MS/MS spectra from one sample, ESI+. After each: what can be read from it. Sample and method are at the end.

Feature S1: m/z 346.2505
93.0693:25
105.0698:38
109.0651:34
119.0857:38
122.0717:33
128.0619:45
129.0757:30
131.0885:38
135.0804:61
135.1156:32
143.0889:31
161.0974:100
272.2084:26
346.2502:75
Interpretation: Small ions: 119.0857 C9H11+, 105.0698 C8H9+. Formula candidates: C17H36N3O2S+ (74% of fragment height); C20H32N3O2+ (52% of fragment height). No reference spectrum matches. Retention 452 s.

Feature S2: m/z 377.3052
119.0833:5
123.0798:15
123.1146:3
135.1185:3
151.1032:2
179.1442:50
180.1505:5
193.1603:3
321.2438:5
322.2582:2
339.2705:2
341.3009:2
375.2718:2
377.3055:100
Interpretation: Ion C24H41O3+, likely [M+H]+ of C24H40O3; structure open. Retention 457 s.

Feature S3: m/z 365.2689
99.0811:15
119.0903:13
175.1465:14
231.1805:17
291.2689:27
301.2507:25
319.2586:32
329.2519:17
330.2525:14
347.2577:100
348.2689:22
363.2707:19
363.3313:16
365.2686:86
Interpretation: Precursor loses C2H2O3 to 291.2689. Ion C22H37O4+, likely [M+H]+ of C22H36O4; structure open. Retention 463 s.

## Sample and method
Species: Homo sapiens
Mass spectrometer: maXis
Preparation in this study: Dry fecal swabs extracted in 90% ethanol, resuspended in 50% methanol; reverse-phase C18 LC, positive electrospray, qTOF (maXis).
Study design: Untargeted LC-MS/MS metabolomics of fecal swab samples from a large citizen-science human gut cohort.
Material: feces
Extract: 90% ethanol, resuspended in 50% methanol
Clinical group: unhealthy (not otherwise specified)
Data set: AmericanGut3K dataset
MassIVE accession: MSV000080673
